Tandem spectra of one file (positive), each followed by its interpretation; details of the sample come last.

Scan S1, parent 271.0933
<peak mz="74.9405" i="6"/>
<peak mz="110.0860" i="5"/>
<peak mz="122.0471" i="10"/>
<peak mz="126.0475" i="10"/>
<peak mz="128.0647" i="37"/>
<peak mz="129.0716" i="100"/> C10H9+
<peak mz="130.0756" i="21"/>
<peak mz="134.0689" i="9"/>
<peak mz="145.0713" i="8"/>
<peak mz="165.0255" i="10"/>
<peak mz="166.9487" i="6"/>
<peak mz="168.0671" i="8"/>
<peak mz="176.9731" i="7"/>
<peak mz="215.0360" i="5"/>
Result: Best ion formula, uncertain: C14H16NaO4+. (p = 0.61). Elutes at 5.5 min.

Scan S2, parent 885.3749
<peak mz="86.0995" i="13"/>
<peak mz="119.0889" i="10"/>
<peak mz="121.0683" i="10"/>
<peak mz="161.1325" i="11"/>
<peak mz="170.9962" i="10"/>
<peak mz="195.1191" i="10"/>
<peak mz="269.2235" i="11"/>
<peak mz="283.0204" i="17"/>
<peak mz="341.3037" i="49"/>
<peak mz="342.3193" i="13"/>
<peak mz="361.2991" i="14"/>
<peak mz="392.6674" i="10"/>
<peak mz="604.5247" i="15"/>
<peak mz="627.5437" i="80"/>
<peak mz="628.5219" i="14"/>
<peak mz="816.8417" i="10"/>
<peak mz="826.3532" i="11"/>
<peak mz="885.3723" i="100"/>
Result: No confident match or formula. Elutes at 6.4 min.

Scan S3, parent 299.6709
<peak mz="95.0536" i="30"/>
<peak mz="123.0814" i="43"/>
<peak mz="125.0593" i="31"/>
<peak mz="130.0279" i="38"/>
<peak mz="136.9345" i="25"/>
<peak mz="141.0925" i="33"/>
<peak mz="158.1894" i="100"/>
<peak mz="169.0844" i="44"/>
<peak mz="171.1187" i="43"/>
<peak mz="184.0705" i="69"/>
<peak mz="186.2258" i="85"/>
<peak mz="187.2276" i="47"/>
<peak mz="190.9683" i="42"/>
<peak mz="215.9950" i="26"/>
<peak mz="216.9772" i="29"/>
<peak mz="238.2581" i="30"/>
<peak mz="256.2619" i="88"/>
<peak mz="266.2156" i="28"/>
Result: Unknown. Elutes at 7.4 min.

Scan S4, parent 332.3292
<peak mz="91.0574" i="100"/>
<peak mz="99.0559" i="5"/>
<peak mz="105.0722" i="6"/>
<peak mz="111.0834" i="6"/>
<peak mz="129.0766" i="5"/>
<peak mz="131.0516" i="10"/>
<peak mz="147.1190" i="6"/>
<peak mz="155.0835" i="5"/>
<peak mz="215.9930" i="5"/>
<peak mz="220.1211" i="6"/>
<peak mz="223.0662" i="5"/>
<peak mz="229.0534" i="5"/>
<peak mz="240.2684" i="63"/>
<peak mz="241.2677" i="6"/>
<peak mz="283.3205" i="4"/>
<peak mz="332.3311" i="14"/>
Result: Composition C23H42N+; not identified further. Some main peaks are unassigned, so the spectrum may be mixed. Elutes at 7.8 min.

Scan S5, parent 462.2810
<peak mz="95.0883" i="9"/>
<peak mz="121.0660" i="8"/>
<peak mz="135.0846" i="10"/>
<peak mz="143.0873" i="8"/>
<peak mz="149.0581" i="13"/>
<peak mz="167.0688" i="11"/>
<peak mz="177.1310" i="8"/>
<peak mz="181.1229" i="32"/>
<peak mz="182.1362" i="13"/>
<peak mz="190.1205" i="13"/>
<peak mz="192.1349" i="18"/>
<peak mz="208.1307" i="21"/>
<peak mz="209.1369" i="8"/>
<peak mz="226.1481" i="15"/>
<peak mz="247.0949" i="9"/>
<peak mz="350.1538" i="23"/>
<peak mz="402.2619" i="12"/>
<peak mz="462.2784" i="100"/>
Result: Losses from the precursor: C2H4O2 to 402.2619. Small ions: 121.0660 C8H9O+. Elutes at 7.8 min.

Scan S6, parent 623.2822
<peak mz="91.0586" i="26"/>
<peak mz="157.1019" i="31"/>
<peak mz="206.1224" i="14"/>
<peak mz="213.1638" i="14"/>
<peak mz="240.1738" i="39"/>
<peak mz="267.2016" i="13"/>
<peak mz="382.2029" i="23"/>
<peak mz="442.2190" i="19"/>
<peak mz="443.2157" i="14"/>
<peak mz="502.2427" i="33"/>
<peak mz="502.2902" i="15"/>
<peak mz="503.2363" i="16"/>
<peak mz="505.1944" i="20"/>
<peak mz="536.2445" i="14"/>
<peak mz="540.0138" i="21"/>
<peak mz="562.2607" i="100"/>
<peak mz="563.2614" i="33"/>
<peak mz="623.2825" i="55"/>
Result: Small ions: 157.1019 C12H13+. Elutes at 6.1 min.

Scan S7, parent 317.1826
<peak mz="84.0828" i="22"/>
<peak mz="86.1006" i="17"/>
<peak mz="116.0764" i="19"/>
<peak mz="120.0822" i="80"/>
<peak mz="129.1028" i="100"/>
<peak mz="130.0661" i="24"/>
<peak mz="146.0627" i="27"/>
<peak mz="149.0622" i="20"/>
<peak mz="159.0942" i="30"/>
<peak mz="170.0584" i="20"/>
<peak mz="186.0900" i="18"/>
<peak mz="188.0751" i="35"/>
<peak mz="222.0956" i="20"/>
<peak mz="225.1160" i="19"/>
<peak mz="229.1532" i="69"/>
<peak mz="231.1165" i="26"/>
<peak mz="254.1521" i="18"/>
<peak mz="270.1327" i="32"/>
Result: Small ions: 130.0661 C9H8N+, 120.0822 C8H10N+. Often a marker: 130.0661 (indole methylene), 120.0822 (phenylalanine immonium); isomers are possible. Elutes at 3.3 min.

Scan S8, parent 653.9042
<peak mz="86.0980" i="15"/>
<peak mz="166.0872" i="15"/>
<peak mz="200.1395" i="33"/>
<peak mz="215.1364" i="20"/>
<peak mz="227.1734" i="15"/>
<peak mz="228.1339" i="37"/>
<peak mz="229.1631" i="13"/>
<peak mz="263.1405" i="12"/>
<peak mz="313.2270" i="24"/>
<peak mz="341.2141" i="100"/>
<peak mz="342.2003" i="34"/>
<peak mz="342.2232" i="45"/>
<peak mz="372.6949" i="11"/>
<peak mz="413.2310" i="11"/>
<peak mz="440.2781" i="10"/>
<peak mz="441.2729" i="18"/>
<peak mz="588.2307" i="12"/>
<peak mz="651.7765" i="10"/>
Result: Small ions: 86.0980 C5H12N+. Often a marker: 86.0980 (leucine or isoleucine immonium); isomers are possible. Elutes at 4.2 min.

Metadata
Sample origin: Homo sapiens
Acquired on: maXis
Study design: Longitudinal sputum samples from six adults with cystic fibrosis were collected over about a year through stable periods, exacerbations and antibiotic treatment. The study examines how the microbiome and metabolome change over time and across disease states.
Extract: ethyl acetate and methanol
Method: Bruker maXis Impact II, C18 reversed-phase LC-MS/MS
Material: sputum
Clinical group: cystic fibrosis
Title: Longitudinal CF Sputum Samples
